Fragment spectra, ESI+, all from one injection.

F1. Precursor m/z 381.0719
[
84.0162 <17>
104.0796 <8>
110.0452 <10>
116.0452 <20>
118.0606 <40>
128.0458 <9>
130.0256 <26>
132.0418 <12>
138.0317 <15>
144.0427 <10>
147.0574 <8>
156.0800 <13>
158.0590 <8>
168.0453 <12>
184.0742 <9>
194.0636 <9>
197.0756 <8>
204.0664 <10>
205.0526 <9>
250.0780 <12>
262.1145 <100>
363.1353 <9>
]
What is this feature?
Reads as inorganic or metal-containing ion. A better scan would help confirm this. Retention 0.3 min.

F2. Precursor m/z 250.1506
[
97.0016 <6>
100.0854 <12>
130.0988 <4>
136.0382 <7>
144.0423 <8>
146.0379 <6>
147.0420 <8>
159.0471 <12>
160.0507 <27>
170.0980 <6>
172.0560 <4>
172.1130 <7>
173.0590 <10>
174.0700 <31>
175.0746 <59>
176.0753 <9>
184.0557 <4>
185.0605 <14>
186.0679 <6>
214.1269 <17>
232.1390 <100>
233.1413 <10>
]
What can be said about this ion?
Neutral losses: H2O to 232.1390. Retention 0.5 min.

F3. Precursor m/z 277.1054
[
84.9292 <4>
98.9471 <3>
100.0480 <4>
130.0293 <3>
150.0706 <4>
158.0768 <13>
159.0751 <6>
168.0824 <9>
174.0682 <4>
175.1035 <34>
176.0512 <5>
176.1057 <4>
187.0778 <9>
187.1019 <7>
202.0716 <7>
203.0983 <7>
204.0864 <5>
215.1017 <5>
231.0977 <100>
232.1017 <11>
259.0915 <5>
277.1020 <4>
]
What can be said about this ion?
Candidate ion formulas, none certain: C11H21N2O2S2+, score 0.58. If right, neutral C11H20N2O2S2, [M+H]+. Assuming C11H21N2O2S2+: main product ions: 231.0977 C10H19N2S2+, 204.0864 C9H18NS2+, 202.0716 C9H16NS2+, 187.0778 C9H15O2S+. Retention 1.2 min.

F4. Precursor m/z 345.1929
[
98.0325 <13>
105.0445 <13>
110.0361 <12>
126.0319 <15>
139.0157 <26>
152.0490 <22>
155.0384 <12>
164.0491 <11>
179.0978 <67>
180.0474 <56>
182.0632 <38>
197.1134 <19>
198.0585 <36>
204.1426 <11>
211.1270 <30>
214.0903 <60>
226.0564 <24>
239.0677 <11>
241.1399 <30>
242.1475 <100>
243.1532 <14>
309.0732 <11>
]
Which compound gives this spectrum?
Small ions: 105.0445 C6H5N2+. Retention 2.8 min.

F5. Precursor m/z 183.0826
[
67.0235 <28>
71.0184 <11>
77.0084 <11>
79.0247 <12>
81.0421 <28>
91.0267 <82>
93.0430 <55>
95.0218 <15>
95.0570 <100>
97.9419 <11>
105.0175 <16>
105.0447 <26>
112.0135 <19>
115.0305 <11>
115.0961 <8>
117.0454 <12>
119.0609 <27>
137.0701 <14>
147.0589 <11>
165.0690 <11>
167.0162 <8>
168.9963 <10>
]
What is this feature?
Not annotated. Retention 3.3 min.

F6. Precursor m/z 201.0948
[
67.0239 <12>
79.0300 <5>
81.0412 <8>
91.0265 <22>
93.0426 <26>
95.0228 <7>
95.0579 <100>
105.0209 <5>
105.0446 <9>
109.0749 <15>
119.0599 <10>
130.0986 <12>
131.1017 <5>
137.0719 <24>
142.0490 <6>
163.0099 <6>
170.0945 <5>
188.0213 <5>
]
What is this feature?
No confident match or formula. Retention 3.3 min.

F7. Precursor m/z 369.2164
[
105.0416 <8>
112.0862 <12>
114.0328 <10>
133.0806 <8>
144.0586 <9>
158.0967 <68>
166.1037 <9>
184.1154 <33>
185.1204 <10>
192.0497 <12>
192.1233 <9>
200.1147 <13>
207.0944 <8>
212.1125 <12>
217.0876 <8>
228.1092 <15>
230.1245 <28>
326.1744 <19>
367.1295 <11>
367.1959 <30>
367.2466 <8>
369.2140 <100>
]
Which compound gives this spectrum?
Small ions: 158.0967 C11H12N+, 112.0862 C5H10N3+. Retention 3.3 min.

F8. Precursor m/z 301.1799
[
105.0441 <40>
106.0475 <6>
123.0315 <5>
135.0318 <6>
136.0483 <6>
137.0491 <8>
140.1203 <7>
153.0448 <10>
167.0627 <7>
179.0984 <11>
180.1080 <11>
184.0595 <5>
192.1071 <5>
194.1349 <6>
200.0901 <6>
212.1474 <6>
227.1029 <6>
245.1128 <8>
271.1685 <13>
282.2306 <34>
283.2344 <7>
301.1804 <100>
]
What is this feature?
Neutral losses: CH2O to 271.1685. Retention 3.5 min.

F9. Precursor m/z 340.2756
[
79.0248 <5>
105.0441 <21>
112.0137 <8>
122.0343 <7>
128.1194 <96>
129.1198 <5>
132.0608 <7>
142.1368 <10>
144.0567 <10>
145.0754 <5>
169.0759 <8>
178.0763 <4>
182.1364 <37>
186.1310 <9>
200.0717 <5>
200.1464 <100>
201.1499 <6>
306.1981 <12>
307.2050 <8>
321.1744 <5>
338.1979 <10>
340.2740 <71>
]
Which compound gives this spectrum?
Small ions: 122.0343 C5H4N3O+, 105.0441 C6H5N2+. Retention 3.6 min.

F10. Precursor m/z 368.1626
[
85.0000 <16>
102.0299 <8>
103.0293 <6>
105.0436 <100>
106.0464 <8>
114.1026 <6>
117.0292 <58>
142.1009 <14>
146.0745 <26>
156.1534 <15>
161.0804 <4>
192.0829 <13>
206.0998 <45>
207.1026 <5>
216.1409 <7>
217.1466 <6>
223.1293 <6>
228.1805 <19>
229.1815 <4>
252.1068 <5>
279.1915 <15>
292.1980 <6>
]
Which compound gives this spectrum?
Best ion formula, uncertain: C20H22N3O4+. A better scan would help confirm this. Retention 3.7 min.

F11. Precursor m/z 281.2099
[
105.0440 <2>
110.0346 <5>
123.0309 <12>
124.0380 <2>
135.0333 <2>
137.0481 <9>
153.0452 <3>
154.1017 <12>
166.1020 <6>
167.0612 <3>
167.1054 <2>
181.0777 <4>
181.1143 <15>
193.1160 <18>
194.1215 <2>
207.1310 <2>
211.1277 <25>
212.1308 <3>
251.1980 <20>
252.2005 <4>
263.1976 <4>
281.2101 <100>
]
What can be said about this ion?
Neutral losses: H2O to 263.1976, CH2O to 251.1980. Small ions: 110.0346 C4H4N3O+. Retention 3.7 min.

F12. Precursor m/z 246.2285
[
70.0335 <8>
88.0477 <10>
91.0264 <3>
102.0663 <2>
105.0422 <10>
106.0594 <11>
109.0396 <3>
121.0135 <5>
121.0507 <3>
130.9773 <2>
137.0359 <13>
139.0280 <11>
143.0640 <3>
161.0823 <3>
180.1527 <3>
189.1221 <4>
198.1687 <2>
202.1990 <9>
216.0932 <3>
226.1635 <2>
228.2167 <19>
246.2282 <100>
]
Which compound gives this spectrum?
Neutral losses: H2O to 228.2167. Retention 3.8 min.

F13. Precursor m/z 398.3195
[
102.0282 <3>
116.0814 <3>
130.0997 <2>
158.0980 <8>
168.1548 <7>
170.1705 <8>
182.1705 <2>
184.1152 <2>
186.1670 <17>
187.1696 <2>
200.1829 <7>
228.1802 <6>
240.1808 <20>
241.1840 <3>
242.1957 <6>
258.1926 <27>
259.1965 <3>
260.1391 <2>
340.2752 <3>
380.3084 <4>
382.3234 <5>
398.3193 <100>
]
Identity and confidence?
Neutral losses: H2O to 380.3084. Small ions: 116.0814 C4H10N3O+. Retention 3.8 min.

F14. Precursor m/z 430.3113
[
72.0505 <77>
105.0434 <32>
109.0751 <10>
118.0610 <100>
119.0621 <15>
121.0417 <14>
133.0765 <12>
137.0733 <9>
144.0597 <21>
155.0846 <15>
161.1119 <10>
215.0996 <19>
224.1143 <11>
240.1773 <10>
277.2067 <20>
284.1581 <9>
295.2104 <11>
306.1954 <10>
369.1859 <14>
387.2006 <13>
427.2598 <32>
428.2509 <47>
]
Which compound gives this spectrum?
Small ions: 155.0846 C12H11+, 133.0765 C8H9N2+. Retention 3.8 min.

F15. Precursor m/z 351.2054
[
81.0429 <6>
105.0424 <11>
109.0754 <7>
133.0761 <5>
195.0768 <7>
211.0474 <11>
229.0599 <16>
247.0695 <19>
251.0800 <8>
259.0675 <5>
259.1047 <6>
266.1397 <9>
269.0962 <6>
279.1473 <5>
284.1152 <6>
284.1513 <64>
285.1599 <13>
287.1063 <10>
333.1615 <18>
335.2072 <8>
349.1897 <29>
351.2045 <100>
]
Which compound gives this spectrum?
Small ions: 133.0761 C8H9N2+, 109.0754 C6H9N2+. Retention 3.8 min.

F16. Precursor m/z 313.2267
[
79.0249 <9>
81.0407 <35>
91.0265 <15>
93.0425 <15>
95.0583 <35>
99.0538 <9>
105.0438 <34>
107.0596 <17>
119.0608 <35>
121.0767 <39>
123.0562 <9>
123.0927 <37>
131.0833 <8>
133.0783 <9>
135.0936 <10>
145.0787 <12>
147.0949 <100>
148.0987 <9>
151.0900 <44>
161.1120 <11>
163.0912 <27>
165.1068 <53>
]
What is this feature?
Small ions: 119.0608 C7H7N2+, 107.0596 C6H7N2+. Retention 4.0 min.

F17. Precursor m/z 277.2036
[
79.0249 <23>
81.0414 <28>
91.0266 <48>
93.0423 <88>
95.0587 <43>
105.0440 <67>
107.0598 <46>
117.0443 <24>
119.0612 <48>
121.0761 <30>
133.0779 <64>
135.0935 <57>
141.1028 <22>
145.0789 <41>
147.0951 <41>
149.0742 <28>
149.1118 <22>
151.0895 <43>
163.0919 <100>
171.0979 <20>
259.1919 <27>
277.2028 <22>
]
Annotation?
Neutral losses: H2O to 259.1919. Small ions: 141.1028 C7H13N2O+, 121.0761 C7H9N2+, 117.0443 C7H5N2+, 107.0598 C6H7N2+, 105.0440 C6H5N2+. Retention 4.0 min.

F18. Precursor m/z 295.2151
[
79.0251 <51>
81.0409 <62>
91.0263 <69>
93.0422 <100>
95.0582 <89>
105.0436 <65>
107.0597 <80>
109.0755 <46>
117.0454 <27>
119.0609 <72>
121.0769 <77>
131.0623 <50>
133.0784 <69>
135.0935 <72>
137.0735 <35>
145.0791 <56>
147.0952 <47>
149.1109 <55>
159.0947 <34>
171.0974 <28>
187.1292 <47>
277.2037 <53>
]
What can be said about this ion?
Neutral losses: H2O to 277.2037. Small ions: 109.0755 C6H9N2+, 107.0597 C6H7N2+. Retention 4.1 min.

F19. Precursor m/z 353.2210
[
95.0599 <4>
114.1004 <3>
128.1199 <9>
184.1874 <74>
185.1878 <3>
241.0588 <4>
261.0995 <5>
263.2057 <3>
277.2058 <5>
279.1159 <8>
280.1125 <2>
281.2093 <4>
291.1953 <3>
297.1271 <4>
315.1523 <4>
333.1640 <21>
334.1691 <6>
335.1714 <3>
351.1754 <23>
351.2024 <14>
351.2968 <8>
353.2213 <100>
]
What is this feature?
Best ion formula, uncertain: C20H30N2NaO2+. A better scan would help confirm this. Much of the strong signal is not assigned to this ion. Retention 4.1 min.

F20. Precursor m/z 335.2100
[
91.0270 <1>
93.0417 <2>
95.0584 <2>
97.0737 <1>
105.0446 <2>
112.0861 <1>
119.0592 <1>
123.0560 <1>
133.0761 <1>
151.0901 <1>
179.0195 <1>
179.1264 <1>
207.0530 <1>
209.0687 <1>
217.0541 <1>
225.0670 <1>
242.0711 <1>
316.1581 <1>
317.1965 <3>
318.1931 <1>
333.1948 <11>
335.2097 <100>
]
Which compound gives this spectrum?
Small ions: 133.0761 C8H9N2+, 112.0861 C5H10N3+, 105.0446 C6H5N2+. Retention 4.4 min.

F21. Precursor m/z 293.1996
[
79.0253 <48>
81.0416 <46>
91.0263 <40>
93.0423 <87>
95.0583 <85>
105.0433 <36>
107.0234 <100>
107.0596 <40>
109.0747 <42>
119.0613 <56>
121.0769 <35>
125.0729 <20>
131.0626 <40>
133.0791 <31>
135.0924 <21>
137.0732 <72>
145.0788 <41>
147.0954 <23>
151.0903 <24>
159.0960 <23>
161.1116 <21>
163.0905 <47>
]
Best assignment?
Small ions: 107.0596 C6H7N2+. Retention 4.4 min.

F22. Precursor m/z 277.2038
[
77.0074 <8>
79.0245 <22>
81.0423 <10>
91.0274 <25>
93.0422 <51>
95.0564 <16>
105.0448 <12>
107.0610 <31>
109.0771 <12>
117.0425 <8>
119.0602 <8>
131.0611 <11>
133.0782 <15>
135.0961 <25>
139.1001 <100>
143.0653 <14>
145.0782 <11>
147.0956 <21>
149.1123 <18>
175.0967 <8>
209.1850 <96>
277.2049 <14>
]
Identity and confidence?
Small ions: 119.0602 C7H7N2+, 105.0448 C6H5N2+. Retention 4.6 min.

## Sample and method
Organism: Bjerkandera adusta
Instrument: impact HD
Material: mushroom fruiting body tissue
Extract: methanol
Setting: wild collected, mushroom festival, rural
Project: Mount Pisgah Mushrooms 2019 Samples
